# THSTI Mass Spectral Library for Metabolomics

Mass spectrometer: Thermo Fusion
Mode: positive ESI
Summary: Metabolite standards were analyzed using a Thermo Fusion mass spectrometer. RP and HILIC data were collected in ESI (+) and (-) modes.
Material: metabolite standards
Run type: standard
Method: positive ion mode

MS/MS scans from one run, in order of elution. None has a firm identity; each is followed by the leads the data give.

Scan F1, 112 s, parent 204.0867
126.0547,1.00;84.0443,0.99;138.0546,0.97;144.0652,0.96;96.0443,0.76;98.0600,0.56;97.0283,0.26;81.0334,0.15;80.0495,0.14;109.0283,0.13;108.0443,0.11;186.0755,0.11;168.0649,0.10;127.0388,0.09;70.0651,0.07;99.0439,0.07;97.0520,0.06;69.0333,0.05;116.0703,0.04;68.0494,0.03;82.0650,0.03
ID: [M+H-H2O]+ of C8H15NO6; probably N-acetylglucosamine, CC(=O)NC1C(O)OC(CO)C(O)C1O or a near isomer.
Possible structures for C8H15NO6 [M+H-H2O]+ (probability): N-acetylglucosamine, CC(=O)NC1C(O)OC(CO)C(O)C1O (0.44) | N-Acetyl-D-Mannosamine, CC(=O)NC(C=O)C(O)C(O)C(O)CO (0.05) | not listed (0.51)
Peaks: m/z 186.0755 C8H12NO4+ loss of H2O | m/z 168.0649 C8H10NO3+ loss of 2 H2O | m/z 144.0652 C6H10NO3+ loss of C2H4O2 | m/z 138.0546 C7H8NO2+ loss of CH6O3 | m/z 127.0388 C6H7O3+ loss of C2H7NO2 | m/z 126.0547 C6H8NO2+ loss of C2H6O3 | m/z 109.0283 C6H5O2+ loss of C2H9NO3 | m/z 108.0443 C6H6NO+ loss of C2H8O4 | m/z 99.0439 C5H7O2+ loss of C3H7NO3 | m/z 98.0600 C5H8NO+ loss of C3H6O4 | m/z 97.0283 C5H5O2+ loss of C3H9NO3 | m/z 96.0443 C5H6NO+ loss of C3H8O4 | m/z 84.0443 C4H6NO+ loss of C4H8O4 | m/z 81.0334 C5H5O+ loss of C3H9NO4 | m/z 80.0495 C5H6N+ loss of C3H8O5 | m/z 70.0651 C4H8N+ loss of C4H6O5 | m/z 69.0333 C4H5O+ loss of C4H9NO4

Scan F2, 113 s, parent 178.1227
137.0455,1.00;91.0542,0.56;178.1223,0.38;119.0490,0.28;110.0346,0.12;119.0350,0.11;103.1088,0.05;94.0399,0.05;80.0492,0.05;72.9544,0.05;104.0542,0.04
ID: Tentative composition C11H16NO+. Some main peaks are unassigned, so the spectrum may be mixed.

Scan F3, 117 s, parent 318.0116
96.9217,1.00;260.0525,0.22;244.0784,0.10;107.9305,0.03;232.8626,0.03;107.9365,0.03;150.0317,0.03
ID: Likely inorganic or metal-containing ion.

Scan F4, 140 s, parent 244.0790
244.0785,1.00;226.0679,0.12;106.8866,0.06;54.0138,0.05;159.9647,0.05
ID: Composition C8H15NNaO6+; not identified further. Another ion of the same compound would help confirm this.

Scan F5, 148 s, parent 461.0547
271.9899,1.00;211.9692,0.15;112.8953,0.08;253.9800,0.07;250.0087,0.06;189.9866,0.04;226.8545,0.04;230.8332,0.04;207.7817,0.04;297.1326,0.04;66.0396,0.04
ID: Ranked ion formulas (unconfirmed): C16H23ClKN2O7S+ 0.13.

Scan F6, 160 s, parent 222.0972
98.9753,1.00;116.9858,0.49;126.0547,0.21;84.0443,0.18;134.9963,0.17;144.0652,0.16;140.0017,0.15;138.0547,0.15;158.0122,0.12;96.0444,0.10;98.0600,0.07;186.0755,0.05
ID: Composition C8H16NO6+; not identified further. Some main peaks are unassigned, so the spectrum may be mixed.

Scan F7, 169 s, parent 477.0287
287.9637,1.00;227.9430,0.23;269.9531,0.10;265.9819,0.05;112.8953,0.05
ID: Likely inorganic or metal-containing ion.

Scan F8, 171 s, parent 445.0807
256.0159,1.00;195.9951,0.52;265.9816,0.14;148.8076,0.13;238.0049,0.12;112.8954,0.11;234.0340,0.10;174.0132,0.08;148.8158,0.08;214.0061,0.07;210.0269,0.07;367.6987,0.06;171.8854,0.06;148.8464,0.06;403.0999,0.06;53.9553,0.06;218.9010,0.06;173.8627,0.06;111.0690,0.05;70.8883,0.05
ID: Ranked ion formulas (unconfirmed): C16H23ClN2NaO7S+ 0.09.

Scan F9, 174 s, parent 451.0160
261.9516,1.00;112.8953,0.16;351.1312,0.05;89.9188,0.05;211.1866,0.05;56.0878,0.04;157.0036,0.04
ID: Likely inorganic or metal-containing ion.

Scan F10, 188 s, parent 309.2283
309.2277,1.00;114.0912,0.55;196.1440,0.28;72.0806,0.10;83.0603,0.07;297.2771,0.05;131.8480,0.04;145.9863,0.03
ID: Tentative composition C16H29N4O2+.
Peaks: m/z 309.2277 C16H29N4O2+ (precursor) | m/z 196.1440 C10H18N3O+ loss of C6H11NO | m/z 114.0912 C6H12NO+ loss of C10H17N3O | m/z 83.0603 C4H7N2+ | m/z 72.0806 C4H10N+

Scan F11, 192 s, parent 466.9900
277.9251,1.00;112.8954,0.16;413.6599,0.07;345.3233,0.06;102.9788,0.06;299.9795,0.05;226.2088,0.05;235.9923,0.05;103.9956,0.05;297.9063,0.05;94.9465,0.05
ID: Likely inorganic or metal-containing ion.

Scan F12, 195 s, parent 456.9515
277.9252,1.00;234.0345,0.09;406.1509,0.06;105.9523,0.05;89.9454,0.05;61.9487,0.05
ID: Likely inorganic or metal-containing ion.

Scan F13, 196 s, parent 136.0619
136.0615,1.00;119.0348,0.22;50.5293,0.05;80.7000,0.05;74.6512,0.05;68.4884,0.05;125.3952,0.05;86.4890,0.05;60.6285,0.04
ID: Composition C5H6N5+; not identified further. A better scan would help confirm this.

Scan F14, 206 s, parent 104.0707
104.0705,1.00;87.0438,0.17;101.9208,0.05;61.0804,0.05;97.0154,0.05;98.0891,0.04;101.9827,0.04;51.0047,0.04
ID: Composition C4H10NO2+; not identified further.

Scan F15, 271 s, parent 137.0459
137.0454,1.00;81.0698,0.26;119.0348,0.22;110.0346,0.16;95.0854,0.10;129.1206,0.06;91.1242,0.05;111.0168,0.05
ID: Tentative composition C5H5N4O+. The call may need more than this one scan.

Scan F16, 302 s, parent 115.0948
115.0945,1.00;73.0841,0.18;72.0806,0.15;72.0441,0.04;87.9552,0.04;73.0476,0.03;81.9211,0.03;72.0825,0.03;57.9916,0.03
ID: Composition C6H12NO+; not identified further. What was isolated is the M+1 isotope of that ion.

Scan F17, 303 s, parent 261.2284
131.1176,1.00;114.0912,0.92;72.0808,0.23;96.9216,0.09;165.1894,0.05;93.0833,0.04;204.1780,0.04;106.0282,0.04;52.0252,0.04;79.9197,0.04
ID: The ion at 131.1176 would be the monomer if this is a proton-bound dimer. Ranked ion formulas (unconfirmed): C12H29N4O2+ 0.52. The first would be C12H28N4O2 as [M+H]+. If C12H29N4O2+: fragments: 131.1176 C6H15N2O+, 114.0912 C6H12NO+, 106.0282 C6H4NO+, 72.0808 C4H10N+.

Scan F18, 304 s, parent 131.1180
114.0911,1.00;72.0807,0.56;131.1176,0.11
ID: C6H15N2O+; most likely C6H14N2O as [M+H]+. No structure assigned.
Possible structures for C6H14N2O [M+H]+ (probability): N-acetylputrescine, CC(=O)NCCCCN (0.14) | not listed (0.86)
Peaks: m/z 131.1176 C6H15N2O+ (precursor) | m/z 114.0911 C6H12NO+ loss of NH3 | m/z 72.0807 C4H10N+ loss of C2H5NO

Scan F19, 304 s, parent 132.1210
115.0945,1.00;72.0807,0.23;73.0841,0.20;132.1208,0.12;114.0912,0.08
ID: Composition C6H15N2O+; not identified further. What was isolated is the M+1 isotope of that ion.
